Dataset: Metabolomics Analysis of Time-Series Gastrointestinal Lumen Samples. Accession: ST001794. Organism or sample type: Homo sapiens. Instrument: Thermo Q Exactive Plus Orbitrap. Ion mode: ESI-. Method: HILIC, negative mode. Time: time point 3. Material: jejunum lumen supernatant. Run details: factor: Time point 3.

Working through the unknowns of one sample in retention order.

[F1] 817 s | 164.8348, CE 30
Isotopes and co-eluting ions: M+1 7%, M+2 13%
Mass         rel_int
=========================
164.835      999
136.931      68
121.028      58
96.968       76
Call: Likely inorganic or metal-containing ion. Confidence 0.80.

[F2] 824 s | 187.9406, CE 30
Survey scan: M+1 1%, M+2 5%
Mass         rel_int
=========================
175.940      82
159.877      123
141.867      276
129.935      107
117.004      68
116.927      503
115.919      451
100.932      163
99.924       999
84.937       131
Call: Likely inorganic or metal-containing ion. Confidence 0.80.

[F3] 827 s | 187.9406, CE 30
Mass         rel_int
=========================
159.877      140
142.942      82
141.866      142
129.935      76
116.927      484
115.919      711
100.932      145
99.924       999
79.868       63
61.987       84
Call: Likely inorganic or metal-containing ion. Confidence 0.80.

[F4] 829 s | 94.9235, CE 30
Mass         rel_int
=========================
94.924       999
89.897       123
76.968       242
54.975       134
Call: Likely inorganic or metal-containing ion. A better scan would help confirm this. Confidence 0.65.

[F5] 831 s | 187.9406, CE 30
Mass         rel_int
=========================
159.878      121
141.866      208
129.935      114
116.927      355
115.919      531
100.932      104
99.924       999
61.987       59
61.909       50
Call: Likely inorganic or metal-containing ion. Confidence 0.80.

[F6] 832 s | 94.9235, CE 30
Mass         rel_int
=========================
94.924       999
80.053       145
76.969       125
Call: Likely inorganic or metal-containing ion. A better scan would help confirm this. Confidence 0.67.

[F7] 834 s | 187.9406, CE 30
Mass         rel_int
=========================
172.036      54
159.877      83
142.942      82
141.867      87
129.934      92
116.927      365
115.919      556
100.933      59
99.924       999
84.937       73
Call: Likely inorganic or metal-containing ion. Confidence 0.80.

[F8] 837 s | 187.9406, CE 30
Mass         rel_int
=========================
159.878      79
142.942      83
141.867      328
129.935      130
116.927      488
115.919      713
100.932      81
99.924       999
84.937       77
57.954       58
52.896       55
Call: Likely inorganic or metal-containing ion. Confidence 0.80.

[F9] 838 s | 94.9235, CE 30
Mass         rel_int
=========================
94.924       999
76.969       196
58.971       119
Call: Likely inorganic or metal-containing ion. A better scan would help confirm this. Confidence 0.78.

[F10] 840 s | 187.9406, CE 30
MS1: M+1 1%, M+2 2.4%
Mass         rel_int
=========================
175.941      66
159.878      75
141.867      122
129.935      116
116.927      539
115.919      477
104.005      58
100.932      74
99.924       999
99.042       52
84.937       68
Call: Likely inorganic or metal-containing ion. Confidence 0.80.

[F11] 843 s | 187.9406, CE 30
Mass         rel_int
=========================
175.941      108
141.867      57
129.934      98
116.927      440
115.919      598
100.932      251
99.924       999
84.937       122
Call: Likely inorganic or metal-containing ion. Confidence 0.80.

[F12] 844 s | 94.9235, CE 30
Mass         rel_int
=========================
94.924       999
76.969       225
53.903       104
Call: Likely inorganic or metal-containing ion. A better scan would help confirm this. Confidence 0.75.

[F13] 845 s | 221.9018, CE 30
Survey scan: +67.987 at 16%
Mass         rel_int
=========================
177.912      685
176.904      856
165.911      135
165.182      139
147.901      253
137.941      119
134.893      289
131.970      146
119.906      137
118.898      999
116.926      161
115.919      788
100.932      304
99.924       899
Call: Likely inorganic or metal-containing ion. Confidence 0.80.

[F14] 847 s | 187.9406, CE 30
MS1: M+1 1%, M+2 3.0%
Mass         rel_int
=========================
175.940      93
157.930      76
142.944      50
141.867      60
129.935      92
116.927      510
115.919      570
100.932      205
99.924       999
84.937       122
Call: Likely inorganic or metal-containing ion. Confidence 0.80.

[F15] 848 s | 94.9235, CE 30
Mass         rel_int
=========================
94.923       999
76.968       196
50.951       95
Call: Likely inorganic or metal-containing ion. A better scan would help confirm this. Confidence 0.77.

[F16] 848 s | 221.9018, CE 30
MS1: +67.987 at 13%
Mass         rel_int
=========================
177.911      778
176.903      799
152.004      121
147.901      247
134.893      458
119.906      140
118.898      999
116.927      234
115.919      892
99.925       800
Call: Likely inorganic or metal-containing ion. Confidence 0.80.

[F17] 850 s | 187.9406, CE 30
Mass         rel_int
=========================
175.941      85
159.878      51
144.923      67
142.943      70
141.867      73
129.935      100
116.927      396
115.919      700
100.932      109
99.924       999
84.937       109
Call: Likely inorganic or metal-containing ion. Confidence 0.80.

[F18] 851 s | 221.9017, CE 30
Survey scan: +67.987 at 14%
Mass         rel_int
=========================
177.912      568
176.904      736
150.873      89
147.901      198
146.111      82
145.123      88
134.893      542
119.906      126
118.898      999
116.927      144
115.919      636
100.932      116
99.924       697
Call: Likely inorganic or metal-containing ion. Confidence 0.80.

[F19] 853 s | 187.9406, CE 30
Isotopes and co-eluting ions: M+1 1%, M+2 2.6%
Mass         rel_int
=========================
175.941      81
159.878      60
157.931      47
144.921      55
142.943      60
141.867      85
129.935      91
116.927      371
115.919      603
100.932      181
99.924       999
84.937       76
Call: Likely inorganic or metal-containing ion. Confidence 0.80.

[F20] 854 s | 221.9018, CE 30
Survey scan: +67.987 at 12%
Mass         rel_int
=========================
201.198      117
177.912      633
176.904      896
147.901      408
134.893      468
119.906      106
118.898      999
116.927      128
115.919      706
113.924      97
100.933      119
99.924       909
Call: Likely inorganic or metal-containing ion. Confidence 0.80.

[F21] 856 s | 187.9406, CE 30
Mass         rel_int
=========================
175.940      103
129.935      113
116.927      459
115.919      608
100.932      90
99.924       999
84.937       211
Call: Likely inorganic or metal-containing ion. Confidence 0.80.

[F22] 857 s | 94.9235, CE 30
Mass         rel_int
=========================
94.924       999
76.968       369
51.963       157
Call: Likely inorganic or metal-containing ion. A better scan would help confirm this. Confidence 0.76.

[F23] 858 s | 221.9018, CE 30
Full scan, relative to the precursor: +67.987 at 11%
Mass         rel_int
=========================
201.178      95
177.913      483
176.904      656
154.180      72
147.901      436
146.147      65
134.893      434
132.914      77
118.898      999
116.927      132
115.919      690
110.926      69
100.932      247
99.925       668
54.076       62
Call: Likely inorganic or metal-containing ion. Confidence 0.80.

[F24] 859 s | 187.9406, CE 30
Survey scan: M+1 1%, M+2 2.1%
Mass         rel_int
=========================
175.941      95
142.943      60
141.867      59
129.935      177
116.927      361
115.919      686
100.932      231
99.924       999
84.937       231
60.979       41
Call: Likely inorganic or metal-containing ion. Confidence 0.80.

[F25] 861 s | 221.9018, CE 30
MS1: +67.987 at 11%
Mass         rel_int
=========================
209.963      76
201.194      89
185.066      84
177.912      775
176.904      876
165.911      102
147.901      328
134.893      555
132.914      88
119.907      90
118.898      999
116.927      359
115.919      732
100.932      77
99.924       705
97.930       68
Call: Likely inorganic or metal-containing ion. Confidence 0.80.
